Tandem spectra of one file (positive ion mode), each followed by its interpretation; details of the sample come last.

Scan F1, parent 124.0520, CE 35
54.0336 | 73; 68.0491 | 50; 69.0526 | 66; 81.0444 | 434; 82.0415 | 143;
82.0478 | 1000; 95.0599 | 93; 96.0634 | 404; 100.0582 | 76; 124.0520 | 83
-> No annotation. The spectrum may be mixed. It comes off at 7.5 min.

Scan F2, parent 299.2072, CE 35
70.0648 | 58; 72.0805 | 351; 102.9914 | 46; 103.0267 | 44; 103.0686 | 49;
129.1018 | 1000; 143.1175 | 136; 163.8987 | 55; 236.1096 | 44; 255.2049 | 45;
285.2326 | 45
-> Tentative composition C14H27N4O3+. It comes off at 7.5 min.
Assigned peaks: 70.0648 C4H8N+; 72.0805 C4H10N+; 129.1018 C6H13N2O+ (loss of C8H14N2O2); 143.1175 C7H15N2O+ (loss of C7H12N2O2)

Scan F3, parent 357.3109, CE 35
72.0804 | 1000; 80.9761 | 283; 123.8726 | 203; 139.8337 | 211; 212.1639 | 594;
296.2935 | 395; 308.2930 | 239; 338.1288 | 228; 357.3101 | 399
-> Tentative composition C20H41N2O3+. It comes off at 7.6 min.
Assigned peaks: 72.0804 C4H10N+; 212.1639 C12H22NO2+ (loss of C8H19NO); 296.2935 C19H38NO+ (loss of CH3NO2); 357.3101 precursor

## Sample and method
Organism or sample type: Homo sapiens
Mass spectrometer: Obitrap ID-X Tribrid
Method: HILIC, positive ESI, metabolomics
Material: tibial bone
Decomposition stage: Skeletonised
Time: 872 days post-mortem
Clinical group: deceased body donor
Dataset: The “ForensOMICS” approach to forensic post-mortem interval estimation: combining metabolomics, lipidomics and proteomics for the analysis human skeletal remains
